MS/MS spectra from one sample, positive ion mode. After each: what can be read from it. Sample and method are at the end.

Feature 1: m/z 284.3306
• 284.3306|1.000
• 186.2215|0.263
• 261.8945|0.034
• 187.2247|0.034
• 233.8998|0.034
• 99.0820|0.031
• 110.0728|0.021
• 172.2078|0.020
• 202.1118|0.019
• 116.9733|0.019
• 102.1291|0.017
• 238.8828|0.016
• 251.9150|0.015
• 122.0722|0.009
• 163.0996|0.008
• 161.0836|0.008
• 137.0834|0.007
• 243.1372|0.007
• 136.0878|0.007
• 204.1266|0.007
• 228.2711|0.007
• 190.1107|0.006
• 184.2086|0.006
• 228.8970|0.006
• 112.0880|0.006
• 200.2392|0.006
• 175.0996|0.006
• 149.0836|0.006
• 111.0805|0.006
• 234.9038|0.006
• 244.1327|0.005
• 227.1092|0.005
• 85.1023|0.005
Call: Tentative composition C19H42N+. A better scan would help confirm this. (p = 0.78). Retention 633 s.

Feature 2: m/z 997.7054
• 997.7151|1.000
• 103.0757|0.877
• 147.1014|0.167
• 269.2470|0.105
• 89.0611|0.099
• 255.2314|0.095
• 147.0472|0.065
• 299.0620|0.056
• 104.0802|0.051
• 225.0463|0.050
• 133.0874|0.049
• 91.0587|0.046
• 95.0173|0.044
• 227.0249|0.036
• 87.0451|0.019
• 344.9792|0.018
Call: Fragments with one fitting formula: 133.0874 C6H13O3+, 89.0611 C4H9O2+. Retention 634 s.

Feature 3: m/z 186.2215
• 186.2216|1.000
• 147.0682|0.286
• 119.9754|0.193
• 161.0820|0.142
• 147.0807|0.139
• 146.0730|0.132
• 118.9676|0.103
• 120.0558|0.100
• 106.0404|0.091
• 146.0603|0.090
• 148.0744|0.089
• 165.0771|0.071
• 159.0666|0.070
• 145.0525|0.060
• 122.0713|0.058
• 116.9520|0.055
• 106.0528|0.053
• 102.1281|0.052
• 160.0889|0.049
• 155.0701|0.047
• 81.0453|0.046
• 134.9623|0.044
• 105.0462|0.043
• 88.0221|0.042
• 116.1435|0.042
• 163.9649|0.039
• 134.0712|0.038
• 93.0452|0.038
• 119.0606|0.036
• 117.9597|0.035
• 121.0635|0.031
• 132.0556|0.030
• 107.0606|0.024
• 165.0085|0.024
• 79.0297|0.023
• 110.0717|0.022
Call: Tentative composition C12H28N+. May be an in-source fragment. Some main peaks are unassigned, so the spectrum may be mixed. Retention 636 s.

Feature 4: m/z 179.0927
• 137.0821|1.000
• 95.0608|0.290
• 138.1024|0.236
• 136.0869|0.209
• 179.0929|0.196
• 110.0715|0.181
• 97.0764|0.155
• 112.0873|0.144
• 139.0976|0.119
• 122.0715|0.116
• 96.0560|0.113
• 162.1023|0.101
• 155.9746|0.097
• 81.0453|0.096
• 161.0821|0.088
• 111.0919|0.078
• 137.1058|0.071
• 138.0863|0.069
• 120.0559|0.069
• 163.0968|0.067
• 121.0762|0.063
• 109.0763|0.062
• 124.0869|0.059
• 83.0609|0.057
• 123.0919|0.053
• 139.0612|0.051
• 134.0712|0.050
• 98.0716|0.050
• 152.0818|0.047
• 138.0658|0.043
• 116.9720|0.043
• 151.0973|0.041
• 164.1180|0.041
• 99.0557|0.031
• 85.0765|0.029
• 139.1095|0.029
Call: Losses from the precursor: C2H2O to 137.0821, HNCO to 136.0869. Likely formula C8H10N4O ([M+H]+, ion C8H11N4O+). (p = 0.82). Retention 637 s.

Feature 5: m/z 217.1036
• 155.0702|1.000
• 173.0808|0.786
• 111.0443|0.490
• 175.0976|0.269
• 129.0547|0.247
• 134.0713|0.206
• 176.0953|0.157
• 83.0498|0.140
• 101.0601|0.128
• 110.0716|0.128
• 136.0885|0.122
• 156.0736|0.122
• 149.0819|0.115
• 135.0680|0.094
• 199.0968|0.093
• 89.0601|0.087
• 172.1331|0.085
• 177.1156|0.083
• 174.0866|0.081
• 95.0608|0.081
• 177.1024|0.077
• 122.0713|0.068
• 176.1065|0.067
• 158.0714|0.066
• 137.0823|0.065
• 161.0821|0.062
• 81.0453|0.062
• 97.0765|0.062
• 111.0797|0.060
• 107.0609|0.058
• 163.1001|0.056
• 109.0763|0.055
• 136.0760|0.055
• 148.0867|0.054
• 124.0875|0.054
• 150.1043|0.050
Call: Fragments with one fitting formula: 89.0601 C4H9O2+. Retention 638 s.

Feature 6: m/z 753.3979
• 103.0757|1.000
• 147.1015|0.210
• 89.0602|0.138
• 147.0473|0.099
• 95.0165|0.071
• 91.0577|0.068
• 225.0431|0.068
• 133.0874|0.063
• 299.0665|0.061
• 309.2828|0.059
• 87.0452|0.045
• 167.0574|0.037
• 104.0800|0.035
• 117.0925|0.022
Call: Fragments with one fitting formula: 133.0874 C6H13O3+, 89.0602 C4H9O2+. Retention 639 s.

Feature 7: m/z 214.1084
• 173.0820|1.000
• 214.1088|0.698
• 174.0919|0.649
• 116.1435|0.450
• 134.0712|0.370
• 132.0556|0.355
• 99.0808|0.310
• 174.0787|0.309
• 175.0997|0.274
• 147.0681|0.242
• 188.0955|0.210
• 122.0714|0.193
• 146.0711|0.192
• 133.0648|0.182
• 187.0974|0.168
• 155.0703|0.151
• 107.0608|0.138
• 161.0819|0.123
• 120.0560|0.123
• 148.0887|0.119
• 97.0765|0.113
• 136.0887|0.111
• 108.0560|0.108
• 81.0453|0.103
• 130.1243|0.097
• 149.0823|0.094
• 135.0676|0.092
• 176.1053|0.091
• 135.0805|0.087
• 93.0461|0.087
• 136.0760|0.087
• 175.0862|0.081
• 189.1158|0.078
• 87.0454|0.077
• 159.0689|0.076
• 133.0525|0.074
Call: Losses from the precursor: HCN to 187.0974. Composition C11H12N5+; not identified further. A better scan would help confirm this. (p = 0.92). Retention 644 s.

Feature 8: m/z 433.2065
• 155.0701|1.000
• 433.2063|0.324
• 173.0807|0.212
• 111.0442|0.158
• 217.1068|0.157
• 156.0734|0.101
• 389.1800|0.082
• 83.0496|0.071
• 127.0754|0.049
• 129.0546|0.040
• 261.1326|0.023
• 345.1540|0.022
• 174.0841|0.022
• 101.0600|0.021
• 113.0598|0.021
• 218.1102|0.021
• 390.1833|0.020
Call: [M+H]+ of C20H32O10; best candidate, uncertain: 1,4,7,14,17,20-hexaoxacyclohexacosane-8,13,21,26-tetrone, O=C1CCCCC(=O)OCCOCCOC(=O)CCCCC(=O)OCCOCCO1. Likely class: Carboxylic acids and derivatives. (p = 0.67). Retention 645 s.
Structure candidates for C20H32O10 [M+H]+, most likely first: 67% 1,4,7,14,17,20-hexaoxacyclohexacosane-8,13,21,26-tetrone, O=C1CCCCC(=O)OCCOCCOC(=O)CCCCC(=O)OCCOCCO1; 33% none of these

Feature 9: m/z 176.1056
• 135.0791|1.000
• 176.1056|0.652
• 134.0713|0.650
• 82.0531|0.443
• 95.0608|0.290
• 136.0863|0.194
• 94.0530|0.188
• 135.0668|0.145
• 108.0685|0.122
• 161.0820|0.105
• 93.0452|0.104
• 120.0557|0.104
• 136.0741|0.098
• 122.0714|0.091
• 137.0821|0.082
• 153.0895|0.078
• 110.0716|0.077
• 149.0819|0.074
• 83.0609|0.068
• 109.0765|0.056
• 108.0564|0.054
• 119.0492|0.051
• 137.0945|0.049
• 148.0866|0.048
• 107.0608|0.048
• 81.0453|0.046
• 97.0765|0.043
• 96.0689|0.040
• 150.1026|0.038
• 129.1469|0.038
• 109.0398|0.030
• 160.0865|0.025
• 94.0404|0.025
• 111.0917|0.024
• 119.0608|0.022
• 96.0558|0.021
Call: Fragments with one fitting formula: 134.0713 C7H8N3+, 122.0714 C6H8N3+, 120.0557 C6H6N3+. Retention 647 s.

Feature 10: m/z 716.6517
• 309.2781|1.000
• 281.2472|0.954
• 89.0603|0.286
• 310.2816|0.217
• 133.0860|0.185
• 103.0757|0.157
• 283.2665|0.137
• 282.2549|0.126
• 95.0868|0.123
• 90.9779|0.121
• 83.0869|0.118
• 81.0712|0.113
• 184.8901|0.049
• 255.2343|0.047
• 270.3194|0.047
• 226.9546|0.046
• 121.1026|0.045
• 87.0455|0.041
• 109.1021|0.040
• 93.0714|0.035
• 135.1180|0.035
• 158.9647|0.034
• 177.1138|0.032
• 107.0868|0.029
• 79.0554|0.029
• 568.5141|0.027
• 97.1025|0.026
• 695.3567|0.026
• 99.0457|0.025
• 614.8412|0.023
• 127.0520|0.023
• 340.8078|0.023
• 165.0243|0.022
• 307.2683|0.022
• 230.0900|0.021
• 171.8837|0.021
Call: Fragments with one fitting formula: 95.0868 C7H11+, 89.0603 C4H9O2+, 83.0869 C6H11+. Retention 649 s.

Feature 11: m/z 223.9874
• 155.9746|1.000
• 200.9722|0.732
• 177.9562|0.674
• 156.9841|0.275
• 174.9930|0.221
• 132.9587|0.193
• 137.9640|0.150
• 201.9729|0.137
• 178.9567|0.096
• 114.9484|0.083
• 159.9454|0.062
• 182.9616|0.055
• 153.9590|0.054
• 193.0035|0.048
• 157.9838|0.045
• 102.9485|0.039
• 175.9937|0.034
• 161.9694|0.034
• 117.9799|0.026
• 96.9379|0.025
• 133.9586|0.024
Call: Likely inorganic or metal-containing ion. (p = 0.80). Retention 651 s.

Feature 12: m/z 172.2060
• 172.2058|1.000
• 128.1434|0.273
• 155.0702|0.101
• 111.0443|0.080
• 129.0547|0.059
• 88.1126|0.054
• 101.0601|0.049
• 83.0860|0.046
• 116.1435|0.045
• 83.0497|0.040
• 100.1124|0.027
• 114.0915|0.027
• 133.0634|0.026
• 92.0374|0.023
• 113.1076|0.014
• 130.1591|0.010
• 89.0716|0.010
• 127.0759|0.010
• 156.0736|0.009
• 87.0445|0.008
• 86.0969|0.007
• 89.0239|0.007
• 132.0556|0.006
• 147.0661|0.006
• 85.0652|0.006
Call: Losses from the precursor: C4H8 to 116.1435. Likely formula C11H25N ([M+H]+, ion C11H26N+). Likely class: Organonitrogen compounds. A better scan would help confirm this. (p = 0.77). Retention 651 s.

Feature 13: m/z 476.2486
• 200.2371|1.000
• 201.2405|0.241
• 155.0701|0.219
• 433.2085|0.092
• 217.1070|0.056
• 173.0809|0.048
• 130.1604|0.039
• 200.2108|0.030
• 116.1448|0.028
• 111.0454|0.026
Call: Ranked ion formulas (unconfirmed): C20H39NNaO10+, score 0.19; C26H38NO5S+, score 0.12. Retention 653 s.

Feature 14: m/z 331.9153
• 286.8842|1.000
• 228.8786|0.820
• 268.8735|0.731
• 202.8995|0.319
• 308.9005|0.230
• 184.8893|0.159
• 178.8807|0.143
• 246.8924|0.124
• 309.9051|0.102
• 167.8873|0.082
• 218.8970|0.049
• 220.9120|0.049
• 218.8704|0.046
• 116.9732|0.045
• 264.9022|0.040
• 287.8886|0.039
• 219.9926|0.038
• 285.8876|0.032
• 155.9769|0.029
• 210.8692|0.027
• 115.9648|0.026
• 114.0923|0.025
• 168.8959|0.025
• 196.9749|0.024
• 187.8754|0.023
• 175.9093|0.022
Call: Likely inorganic or metal-containing ion. (p = 0.80). Retention 653 s.

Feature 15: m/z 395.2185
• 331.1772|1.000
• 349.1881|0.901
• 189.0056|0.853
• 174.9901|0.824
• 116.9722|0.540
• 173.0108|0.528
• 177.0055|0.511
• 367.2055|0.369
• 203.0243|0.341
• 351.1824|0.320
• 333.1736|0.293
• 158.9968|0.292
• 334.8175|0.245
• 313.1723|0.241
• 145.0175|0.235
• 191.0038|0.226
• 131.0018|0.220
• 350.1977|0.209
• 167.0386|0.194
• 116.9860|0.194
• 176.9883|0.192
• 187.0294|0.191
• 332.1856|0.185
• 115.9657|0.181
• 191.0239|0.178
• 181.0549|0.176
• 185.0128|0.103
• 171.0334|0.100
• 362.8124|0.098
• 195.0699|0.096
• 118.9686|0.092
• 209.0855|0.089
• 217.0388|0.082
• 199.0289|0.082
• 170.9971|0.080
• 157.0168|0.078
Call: Losses from the precursor: CH3NO to 350.1977. Retention 653 s.

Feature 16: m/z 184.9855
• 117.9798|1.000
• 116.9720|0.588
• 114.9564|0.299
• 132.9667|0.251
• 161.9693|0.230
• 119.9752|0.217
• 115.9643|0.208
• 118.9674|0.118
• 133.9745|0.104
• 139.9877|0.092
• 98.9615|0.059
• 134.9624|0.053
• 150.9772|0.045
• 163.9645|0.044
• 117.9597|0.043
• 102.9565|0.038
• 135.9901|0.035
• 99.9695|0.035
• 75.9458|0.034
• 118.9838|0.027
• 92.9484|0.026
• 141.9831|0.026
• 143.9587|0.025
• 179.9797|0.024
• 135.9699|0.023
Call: Likely inorganic or metal-containing ion. (p = 0.80). Retention 654 s.

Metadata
Species: Homo sapiens
Instrument: Q Exactive
Study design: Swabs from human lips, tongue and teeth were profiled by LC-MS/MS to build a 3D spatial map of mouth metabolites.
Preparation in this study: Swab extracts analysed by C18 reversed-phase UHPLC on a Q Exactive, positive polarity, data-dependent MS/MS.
Method: C18 RP-UHPLC, Q Exactive, positive mode
Material: mouth swab
Study: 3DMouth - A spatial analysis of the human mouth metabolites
